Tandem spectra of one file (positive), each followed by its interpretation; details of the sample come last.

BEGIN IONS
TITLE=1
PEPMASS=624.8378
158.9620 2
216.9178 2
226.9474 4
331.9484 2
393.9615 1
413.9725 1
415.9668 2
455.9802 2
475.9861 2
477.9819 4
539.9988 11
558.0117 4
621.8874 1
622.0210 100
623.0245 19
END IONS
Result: Reads as inorganic or metal-containing ion. This scan alone may not settle the call. Estimated probability 0.75. Retention 623 s.

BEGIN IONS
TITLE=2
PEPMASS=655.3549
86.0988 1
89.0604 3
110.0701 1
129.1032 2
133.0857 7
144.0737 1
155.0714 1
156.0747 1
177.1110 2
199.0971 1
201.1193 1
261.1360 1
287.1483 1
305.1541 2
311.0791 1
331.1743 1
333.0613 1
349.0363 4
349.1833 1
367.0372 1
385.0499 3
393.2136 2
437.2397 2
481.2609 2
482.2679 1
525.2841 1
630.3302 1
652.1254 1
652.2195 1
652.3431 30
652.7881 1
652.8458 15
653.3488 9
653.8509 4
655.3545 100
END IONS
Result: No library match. Formula: undetermined. Small ions: 129.1032 C6H13N2O+, 89.0604 C4H9O2+. Retention 231 s.

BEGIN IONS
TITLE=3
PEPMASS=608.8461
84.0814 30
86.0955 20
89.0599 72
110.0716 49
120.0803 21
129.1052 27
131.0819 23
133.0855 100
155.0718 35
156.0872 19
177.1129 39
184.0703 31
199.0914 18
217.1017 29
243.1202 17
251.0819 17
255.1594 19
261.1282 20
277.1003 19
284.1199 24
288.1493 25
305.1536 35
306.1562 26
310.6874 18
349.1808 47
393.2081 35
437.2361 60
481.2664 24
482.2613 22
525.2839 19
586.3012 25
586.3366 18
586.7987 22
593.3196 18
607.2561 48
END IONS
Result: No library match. Formula: undetermined. Small ions: 120.0803 C8H10N+, 89.0599 C4H9O2+, 86.0955 C5H12N+, 84.0814 C5H10N+. Retention 228 s.

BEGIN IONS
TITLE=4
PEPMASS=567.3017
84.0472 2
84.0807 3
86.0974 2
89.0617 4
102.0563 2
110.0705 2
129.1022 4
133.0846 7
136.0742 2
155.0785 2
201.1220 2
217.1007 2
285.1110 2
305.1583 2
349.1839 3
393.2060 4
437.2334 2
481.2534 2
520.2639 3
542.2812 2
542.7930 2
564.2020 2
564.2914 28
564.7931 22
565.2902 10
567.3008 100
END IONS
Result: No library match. Formula: undetermined. Small ions: 86.0974 C5H12N+, 84.0807 C5H10N+. Retention 223 s.

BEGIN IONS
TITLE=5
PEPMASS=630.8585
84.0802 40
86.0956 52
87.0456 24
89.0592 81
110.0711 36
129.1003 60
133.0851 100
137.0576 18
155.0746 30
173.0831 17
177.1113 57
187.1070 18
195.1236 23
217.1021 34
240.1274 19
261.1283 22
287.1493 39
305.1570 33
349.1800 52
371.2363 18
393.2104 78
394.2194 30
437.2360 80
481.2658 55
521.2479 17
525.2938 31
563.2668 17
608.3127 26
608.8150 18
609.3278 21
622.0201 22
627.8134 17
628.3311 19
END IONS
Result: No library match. Formula: undetermined. Small ions: 89.0592 C4H9O2+, 86.0956 C5H12N+, 84.0802 C5H10N+. Retention 229 s.

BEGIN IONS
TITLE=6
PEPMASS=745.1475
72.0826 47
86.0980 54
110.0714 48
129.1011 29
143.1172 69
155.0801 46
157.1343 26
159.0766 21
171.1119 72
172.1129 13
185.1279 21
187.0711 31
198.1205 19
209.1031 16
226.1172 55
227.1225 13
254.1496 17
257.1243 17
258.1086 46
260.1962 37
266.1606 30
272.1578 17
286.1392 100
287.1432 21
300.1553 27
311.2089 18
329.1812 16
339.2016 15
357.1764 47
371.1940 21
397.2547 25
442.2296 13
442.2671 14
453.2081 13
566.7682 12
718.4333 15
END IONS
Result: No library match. Formula: undetermined. Small ions: 157.1343 C8H17N2O+. Retention 243 s.

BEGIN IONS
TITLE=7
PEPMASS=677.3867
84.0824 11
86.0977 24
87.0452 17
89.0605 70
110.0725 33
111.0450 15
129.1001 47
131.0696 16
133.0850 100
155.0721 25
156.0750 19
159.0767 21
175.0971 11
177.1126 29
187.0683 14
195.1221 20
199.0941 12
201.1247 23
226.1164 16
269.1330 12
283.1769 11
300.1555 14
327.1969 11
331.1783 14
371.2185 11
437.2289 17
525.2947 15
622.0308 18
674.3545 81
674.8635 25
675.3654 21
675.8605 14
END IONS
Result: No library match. Formula: undetermined. Small ions: 111.0450 C6H7O2+, 89.0605 C4H9O2+. Retention 236 s.

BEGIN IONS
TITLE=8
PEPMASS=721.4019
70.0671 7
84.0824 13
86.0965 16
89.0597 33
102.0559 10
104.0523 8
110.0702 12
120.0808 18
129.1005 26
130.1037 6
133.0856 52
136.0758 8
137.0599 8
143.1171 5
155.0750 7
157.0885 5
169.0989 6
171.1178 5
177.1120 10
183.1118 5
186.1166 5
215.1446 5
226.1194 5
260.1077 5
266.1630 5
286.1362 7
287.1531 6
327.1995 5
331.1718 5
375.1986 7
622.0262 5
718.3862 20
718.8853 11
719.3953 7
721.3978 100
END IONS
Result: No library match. Formula: undetermined. Small ions: 171.1178 C13H15+, 120.0808 C8H10N+, 102.0559 C4H8NO2+, 89.0597 C4H9O2+, 86.0965 C5H12N+. Retention 239 s.

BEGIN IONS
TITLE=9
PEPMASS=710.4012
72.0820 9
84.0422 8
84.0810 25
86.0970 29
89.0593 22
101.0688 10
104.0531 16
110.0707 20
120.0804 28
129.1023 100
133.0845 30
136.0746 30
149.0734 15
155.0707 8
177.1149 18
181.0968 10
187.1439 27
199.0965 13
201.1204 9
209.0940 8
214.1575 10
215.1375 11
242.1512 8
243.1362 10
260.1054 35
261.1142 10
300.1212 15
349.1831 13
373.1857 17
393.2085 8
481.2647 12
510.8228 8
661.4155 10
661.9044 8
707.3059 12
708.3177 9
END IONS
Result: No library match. Formula: undetermined. Small ions: 155.0707 C8H11O3+, 120.0804 C8H10N+, 89.0593 C4H9O2+, 86.0970 C5H12N+, 84.0810 C5H10N+. Retention 238 s.

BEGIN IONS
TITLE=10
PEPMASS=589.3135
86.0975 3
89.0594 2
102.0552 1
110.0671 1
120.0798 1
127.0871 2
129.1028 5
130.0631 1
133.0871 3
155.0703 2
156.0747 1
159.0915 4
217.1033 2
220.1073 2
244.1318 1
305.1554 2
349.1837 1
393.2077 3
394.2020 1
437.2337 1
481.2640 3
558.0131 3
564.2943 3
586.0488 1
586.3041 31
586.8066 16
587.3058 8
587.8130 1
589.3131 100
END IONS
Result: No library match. Formula: undetermined. Small ions: 159.0915 C10H11N2+, 129.1028 C6H13N2O+, 127.0871 C6H11N2O+, 89.0594 C4H9O2+, 86.0975 C5H12N+. Retention 224 s.

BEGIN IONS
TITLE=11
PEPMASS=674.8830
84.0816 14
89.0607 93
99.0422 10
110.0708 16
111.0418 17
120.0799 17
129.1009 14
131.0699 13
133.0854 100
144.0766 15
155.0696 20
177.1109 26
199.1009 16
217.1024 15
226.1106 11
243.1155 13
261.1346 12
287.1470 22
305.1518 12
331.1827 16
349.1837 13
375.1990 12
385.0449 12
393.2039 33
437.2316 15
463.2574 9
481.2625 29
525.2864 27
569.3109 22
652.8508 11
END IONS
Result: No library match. Formula: undetermined. Small ions: 89.0607 C4H9O2+, 84.0816 C5H10N+. Retention 234 s.

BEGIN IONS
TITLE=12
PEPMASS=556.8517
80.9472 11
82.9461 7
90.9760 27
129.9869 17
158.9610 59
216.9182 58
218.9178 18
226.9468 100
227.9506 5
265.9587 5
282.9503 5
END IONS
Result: Reads as inorganic or metal-containing ion. Estimated probability 0.80. Retention 623 s.

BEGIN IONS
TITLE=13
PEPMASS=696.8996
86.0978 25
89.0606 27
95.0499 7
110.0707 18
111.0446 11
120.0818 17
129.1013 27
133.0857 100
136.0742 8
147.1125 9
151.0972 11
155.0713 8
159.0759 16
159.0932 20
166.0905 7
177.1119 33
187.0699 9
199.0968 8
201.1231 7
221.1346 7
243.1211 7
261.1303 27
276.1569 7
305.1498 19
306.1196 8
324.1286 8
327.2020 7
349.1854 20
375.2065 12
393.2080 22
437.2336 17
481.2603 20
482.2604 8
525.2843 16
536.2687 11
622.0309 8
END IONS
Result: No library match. Formula: undetermined. Small ions: 159.0759 C6H11N2O3+, 120.0818 C8H10N+, 111.0446 C6H7O2+, 95.0499 C6H7O+, 89.0606 C4H9O2+. Retention 236 s.

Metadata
Species: Mus musculus
Acquired on: impact
Study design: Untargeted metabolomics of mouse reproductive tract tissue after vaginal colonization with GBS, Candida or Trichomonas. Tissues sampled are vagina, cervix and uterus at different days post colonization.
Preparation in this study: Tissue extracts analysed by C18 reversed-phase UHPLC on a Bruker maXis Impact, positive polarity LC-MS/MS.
Sample metadata: treatment: GBS colonization; method: C18 RP-UHPLC positive maXis Impact; material: uterus
Keywords: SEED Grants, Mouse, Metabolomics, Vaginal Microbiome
